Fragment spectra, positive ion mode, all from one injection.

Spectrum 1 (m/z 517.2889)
64.0622[0.04]
73.9736[0.05]
90.9770[0.11]
107.9673[0.05]
176.9925[0.94] C3H7NaO5P+
184.8895[0.08]
195.0030[0.35] C3H9NaO6P+
223.8737[0.05]
251.0288[0.48] C6H13NaO7P+
269.9402[0.04]
425.2436[0.21]
449.0432[0.06]
517.2912[1.00] precursor
Identity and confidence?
Tentatively the lipid LPG O-18:2 (C24H47O8P, [M+Na]+). Elutes at 5.9 min.

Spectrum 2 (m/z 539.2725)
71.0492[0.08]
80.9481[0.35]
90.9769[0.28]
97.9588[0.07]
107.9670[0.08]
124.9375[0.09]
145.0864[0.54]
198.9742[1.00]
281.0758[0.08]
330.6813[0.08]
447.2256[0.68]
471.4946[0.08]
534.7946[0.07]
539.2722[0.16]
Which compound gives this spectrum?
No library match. No formula scored well. By mass alone: 145.0864 C7H13O3+, 71.0492 C4H7O+. Elutes at 5.9 min.

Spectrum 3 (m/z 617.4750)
76.0756[0.06]
187.9686[0.07]
228.9716[0.07]
281.2470[0.08] C18H33O2+
310.1857[0.07]
319.2246[1.00] C18H32NaO3+
321.2393[0.63] C18H34NaO3+
536.5610[0.08]
617.4741[0.32] precursor
What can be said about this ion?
Best ion formula, uncertain: C36H66NaO6+. Elutes at 2.9 min.

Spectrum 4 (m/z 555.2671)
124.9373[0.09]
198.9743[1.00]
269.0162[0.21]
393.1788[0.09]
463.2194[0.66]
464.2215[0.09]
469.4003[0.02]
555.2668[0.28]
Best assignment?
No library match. Ranked ion formulas (unconfirmed): C28H40N2NaO8+ (score 0.26, explains 83%). Elutes at 5.8 min.
